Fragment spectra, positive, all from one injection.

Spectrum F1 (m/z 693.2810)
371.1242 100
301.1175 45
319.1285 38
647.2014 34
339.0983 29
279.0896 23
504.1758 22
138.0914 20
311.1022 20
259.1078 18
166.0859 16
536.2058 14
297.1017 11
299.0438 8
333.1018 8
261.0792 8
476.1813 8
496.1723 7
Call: By mass alone: 138.0914 C8H12NO+. No formula scored well. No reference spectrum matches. RT 172 s.

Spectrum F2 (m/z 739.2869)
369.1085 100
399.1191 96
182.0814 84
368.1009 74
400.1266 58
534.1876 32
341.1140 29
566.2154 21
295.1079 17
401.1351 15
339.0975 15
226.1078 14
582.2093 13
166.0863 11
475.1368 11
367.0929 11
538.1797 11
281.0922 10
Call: Ranked ion formulas (unconfirmed): C41H43N2O11+ 0.23. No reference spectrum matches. RT 172 s.

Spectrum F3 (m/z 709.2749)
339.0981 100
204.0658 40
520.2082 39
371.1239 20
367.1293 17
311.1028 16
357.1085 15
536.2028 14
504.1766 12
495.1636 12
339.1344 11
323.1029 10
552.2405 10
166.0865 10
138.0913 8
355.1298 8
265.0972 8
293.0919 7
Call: By mass alone: 166.0865 C9H12NO2+, 138.0913 C8H12NO+. No formula scored well. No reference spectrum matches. RT 179 s.

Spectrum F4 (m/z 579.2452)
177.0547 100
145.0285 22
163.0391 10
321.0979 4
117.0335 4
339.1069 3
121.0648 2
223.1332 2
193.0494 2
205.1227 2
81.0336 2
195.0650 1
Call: Tentative composition C29H39O12+. RT 179 s.
Assigned peaks: 321.0979 = C16H17O7+; 177.0547 = C10H9O3+; 163.0391 = C9H7O3+; 145.0285 = C9H5O2+

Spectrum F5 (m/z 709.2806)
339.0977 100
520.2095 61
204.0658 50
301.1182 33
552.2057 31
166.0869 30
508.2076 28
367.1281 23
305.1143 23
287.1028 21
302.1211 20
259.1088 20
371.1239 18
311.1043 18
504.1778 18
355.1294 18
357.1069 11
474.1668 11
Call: By mass alone: 166.0869 C9H12NO2+. No formula scored well. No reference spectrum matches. RT 180 s.

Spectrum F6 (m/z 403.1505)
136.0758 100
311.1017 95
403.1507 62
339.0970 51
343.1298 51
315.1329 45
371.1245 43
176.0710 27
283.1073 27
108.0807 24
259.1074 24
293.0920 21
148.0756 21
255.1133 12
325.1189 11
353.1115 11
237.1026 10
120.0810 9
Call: C20H23N2O7+; most likely C20H22N2O7 as [M+H]+. No structure assigned. RT 181 s.
Assigned peaks: 403.1507 = C20H23N2O7+ precursor; 371.1245 = C19H19N2O6+; 343.1298 = C18H19N2O5+; 339.0970 = C18H15N2O5+; 325.1189 = C18H17N2O4+; 315.1329 = C17H19N2O4+; 311.1017 = C17H15N2O4+; 293.0920 = C17H13N2O3+; 283.1073 = C16H15N2O3+; 259.1074 = C14H15N2O3+; 255.1133 = C15H15N2O2+; 237.1026 = C15H13N2O+; 176.0710 = C10H10NO2+; 148.0756 = C9H10NO+; 136.0758 = C8H10NO+; 120.0810 = C8H10N+; 108.0807 = C7H10N+

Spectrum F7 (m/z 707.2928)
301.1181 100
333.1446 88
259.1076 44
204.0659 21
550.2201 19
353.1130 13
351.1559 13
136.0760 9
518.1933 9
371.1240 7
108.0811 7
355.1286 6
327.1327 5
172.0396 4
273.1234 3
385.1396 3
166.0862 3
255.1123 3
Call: Tentative composition C36H43N4O11+. A better scan would help confirm this. RT 181 s.
Assigned peaks: 518.1933 = C28H28N3O7+; 371.1240 = C19H19N2O6+; 355.1286 = C19H19N2O5+; 353.1130 = C19H17N2O5+; 351.1559 = C17H23N2O6+; 333.1446 = C17H21N2O5+; 301.1181 = C16H17N2O4+; 259.1076 = C14H15N2O3+; 204.0659 = C11H10NO3+; 136.0760 = C8H10NO+; 108.0811 = C7H10N+

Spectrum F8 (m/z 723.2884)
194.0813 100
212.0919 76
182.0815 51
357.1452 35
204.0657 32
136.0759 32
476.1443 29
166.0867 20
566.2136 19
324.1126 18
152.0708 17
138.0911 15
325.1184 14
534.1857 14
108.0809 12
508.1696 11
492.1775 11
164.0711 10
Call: By mass alone: 166.0867 C9H12NO2+, 152.0708 C8H10NO2+, 138.0911 C8H12NO+, 136.0759 C8H10NO+, 108.0809 C7H10N+. No formula scored well. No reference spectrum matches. RT 183 s.

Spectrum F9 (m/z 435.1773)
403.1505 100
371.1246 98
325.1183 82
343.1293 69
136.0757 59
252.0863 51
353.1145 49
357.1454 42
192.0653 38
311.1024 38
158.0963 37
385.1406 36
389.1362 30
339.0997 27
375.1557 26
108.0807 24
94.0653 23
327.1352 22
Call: Tentative composition C21H27N2O8+. RT 189 s.
Assigned peaks: 403.1505 = C20H23N2O7+; 385.1406 = C20H21N2O6+; 375.1557 = C19H23N2O6+; 371.1246 = C19H19N2O6+; 357.1454 = C19H21N2O5+; 353.1145 = C19H17N2O5+; 343.1293 = C18H19N2O5+; 327.1352 = C18H19N2O4+; 325.1183 = C18H17N2O4+; 252.0863 = C12H14NO5+; 192.0653 = C10H10NO3+; 158.0963 = C11H12N+; 136.0757 = C8H10NO+; 108.0807 = C7H10N+; 94.0653 = C6H8N+

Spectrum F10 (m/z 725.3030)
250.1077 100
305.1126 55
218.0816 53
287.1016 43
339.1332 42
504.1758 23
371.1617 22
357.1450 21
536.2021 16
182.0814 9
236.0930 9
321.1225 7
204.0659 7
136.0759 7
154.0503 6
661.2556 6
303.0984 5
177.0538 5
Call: Tentative composition C36H45N4O12+. This ion alone may not settle the call. RT 189 s.
Assigned peaks: 536.2021 = C28H30N3O8+; 504.1758 = C27H26N3O7+; 371.1617 = C20H23N2O5+; 357.1450 = C19H21N2O5+; 339.1332 = C19H19N2O4+; 321.1225 = C19H17N2O3+; 305.1126 = C15H17N2O5+; 303.0984 = C15H15N2O5+; 250.1077 = C13H16NO4+; 218.0816 = C12H12NO3+; 204.0659 = C11H10NO3+; 182.0814 = C9H12NO3+; 154.0503 = C7H8NO3+; 136.0759 = C8H10NO+

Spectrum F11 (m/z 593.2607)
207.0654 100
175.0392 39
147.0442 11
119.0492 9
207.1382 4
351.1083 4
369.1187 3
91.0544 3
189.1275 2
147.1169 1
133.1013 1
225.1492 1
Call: Tentative composition C30H41O12+. RT 195 s.
Assigned peaks: 207.1382 = C13H19O2+; 207.0654 = C11H11O4+; 175.0392 = C10H7O3+; 147.0442 = C9H7O2+; 119.0492 = C8H7O+

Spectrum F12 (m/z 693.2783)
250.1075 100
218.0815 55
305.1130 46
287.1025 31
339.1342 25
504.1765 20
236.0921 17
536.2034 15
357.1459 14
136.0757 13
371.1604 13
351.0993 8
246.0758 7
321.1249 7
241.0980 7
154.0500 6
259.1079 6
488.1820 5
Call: By mass alone: 154.0500 C7H8NO3+, 136.0757 C8H10NO+. No formula scored well. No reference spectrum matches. RT 196 s.

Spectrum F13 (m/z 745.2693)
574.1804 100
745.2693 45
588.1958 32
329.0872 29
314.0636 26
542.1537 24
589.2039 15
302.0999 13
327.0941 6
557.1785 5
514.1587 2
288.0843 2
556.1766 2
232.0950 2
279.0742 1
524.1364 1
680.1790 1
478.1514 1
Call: Ranked ion formulas (unconfirmed): C36H42N4NaO12+ 0.10. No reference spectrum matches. RT 197 s.

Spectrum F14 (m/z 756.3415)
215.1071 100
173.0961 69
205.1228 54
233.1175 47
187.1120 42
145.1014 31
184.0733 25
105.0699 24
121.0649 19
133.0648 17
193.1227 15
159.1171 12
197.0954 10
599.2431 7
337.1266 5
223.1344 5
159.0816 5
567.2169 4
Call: Tentative composition C36H54NO16+. RT 198 s.
Assigned peaks: 233.1175 = C14H17O3+; 215.1071 = C14H15O2+; 205.1228 = C13H17O2+; 197.0954 = C14H13O+; 193.1227 = C12H17O2+; 187.1120 = C13H15O+; 184.0733 = C9H12O4+•; 173.0961 = C12H13O+; 159.1171 = C12H15+; 145.1014 = C11H13+; 133.0648 = C9H9O+; 121.0649 = C8H9O+; 105.0699 = C8H9+

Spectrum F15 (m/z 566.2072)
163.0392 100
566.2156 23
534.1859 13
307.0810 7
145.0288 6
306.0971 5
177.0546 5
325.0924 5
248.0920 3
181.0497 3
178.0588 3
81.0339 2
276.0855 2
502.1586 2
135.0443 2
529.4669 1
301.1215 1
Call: No formula scored well. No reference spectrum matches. RT 198 s.

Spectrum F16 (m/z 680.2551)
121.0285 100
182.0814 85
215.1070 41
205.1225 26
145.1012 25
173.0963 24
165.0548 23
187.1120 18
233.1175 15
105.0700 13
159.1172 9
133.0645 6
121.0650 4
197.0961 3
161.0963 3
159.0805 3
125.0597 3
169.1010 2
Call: Ranked ion formulas (unconfirmed): C32H42NO15+ 0.76. If right, neutral C32H38O15, [M+NH4]+. Assuming C32H42NO15+: fragments: 233.1175 C14H17O3+, 215.1070 C14H15O2+, 205.1225 C13H17O2+, 187.1120 C13H15O+, 182.0814 C9H12NO3+, 173.0963 C12H13O+, 165.0548 C9H9O3+, 159.1172 C12H15+, 145.1012 C11H13+, 133.0645 C9H9O+, 121.0650 C8H9O+, 121.0285 C7H5O2+, 105.0700 C8H9+. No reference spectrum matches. RT 198 s.

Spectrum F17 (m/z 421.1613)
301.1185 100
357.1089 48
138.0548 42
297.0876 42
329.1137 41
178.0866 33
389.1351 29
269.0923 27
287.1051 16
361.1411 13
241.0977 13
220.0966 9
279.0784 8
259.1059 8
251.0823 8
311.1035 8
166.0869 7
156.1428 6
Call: Likely metal adduct ion. RT 198 s.

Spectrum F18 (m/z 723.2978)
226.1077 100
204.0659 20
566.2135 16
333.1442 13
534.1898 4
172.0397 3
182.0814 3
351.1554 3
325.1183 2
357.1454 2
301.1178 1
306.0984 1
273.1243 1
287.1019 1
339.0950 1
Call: Ranked ion formulas (unconfirmed): C34H47N2O15+ 0.26. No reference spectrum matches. RT 200 s.

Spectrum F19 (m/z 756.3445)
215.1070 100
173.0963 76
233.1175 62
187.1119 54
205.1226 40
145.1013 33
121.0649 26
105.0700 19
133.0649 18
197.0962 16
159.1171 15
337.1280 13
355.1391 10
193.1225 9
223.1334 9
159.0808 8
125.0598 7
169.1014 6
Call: Tentative composition C36H54NO16+. RT 200 s.
Assigned peaks: 355.1391 = C17H23O8+; 337.1280 = C17H21O7+; 233.1175 = C14H17O3+; 223.1334 = C13H19O3+; 215.1070 = C14H15O2+; 205.1226 = C13H17O2+; 197.0962 = C14H13O+; 193.1225 = C12H17O2+; 187.1119 = C13H15O+; 173.0963 = C12H13O+; 169.1014 = C13H13+; 159.1171 = C12H15+; 159.0808 = C11H11O+; 145.1013 = C11H13+; 133.0649 = C9H9O+; 125.0598 = C7H9O2+; 121.0649 = C8H9O+; 105.0700 = C8H9+

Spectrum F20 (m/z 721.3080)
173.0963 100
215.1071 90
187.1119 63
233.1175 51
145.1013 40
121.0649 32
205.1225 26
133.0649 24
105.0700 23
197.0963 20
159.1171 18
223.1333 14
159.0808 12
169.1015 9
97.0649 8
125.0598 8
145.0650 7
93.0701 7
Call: Ranked ion formulas (unconfirmed): C36H49O15+ 0.76. If right, neutral C36H48O15, [M+H]+. Assuming C36H49O15+: peaks explained: 233.1175 C14H17O3+, 223.1333 C13H19O3+, 215.1071 C14H15O2+, 205.1225 C13H17O2+, 197.0963 C14H13O+, 187.1119 C13H15O+, 173.0963 C12H13O+, 169.1015 C13H13+, 159.1171 C12H15+, 159.0808 C11H11O+, 145.1013 C11H13+, 145.0650 C10H9O+, 133.0649 C9H9O+, 125.0598 C7H9O2+, 121.0649 C8H9O+, 105.0700 C8H9+, 97.0649 C6H9O+, 93.0701 C7H9+. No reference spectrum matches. RT 202 s.

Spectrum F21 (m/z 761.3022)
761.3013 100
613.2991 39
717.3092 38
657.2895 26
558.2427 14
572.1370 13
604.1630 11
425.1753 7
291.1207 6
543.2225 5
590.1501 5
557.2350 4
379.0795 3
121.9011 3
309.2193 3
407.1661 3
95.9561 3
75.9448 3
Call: C36H50NaO16+; most likely C36H50O16 as [M+Na]+. No structure assigned. RT 203 s.
Assigned peaks: 761.3013 = C36H50NaO16+ precursor; 717.3092 = C35H50NaO14+; 558.2427 = C28H39NaO10+•; 557.2350 = C28H38NaO10+; 379.0795 = C19H16NaO7+; 309.2193 = C20H30NaO+; 291.1207 = C14H20NaO5+

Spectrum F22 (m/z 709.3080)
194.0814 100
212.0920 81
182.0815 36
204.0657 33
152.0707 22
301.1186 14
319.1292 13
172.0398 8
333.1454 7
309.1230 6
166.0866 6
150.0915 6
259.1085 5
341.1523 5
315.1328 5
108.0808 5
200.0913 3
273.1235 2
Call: By mass alone: 166.0866 C9H12NO2+, 152.0707 C8H10NO2+, 150.0915 C9H12NO+. Ranked ion formulas (unconfirmed): C36H45N4O11+ 0.09. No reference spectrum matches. RT 203 s.

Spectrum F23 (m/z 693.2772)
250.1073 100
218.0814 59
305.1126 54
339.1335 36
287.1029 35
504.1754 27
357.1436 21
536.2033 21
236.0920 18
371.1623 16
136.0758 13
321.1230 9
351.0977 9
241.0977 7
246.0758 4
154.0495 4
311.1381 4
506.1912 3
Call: Tentative composition C35H41N4O11+. This ion alone may not settle the call. RT 206 s.
Assigned peaks: 536.2033 = C28H30N3O8+; 504.1754 = C27H26N3O7+; 371.1623 = C23H21N3O2+•; 357.1436 = C19H21N2O5+; 351.0977 = C19H15N2O5+; 339.1335 = C19H19N2O4+; 321.1230 = C19H17N2O3+; 305.1126 = C15H17N2O5+; 287.1029 = C15H15N2O4+; 250.1073 = C13H16NO4+; 241.0977 = C14H13N2O2+; 236.0920 = C12H14NO4+; 218.0814 = C12H12NO3+; 136.0758 = C8H10NO+

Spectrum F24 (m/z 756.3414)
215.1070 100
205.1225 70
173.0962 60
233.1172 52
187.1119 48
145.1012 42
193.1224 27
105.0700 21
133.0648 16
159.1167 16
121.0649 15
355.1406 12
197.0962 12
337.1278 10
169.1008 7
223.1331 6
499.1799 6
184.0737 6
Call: Tentative composition C36H54NO16+. RT 208 s.
Assigned peaks: 499.1799 = C23H31O12+; 355.1406 = C20H21NO5+•; 337.1278 = C17H21O7+; 233.1172 = C14H17O3+; 223.1331 = C13H19O3+; 215.1070 = C14H15O2+; 205.1225 = C13H17O2+; 197.0962 = C14H13O+; 193.1224 = C12H17O2+; 187.1119 = C13H15O+; 173.0962 = C12H13O+; 169.1008 = C13H13+; 159.1167 = C12H15+; 145.1012 = C11H13+; 133.0648 = C9H9O+; 121.0649 = C8H9O+; 105.0700 = C8H9+

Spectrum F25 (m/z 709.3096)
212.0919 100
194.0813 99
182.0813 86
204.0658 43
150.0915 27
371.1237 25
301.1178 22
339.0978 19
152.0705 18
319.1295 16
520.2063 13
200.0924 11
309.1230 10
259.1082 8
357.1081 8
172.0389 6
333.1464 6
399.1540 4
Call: By mass alone: 152.0705 C8H10NO2+, 150.0915 C9H12NO+. No formula scored well. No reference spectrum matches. RT 209 s.

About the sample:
Sample origin: Cucumis melo (melon)
Instrument: Q Exactive
Study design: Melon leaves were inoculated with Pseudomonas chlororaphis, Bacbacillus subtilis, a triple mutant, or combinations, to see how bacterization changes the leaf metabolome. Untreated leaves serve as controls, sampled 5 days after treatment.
Treatment: Bacillus subtilis triple mutant alone
Time: 5 days
Material: leaves
Dataset: bacterized leaves
Keywords: Leaves changes after bacterization
Accession: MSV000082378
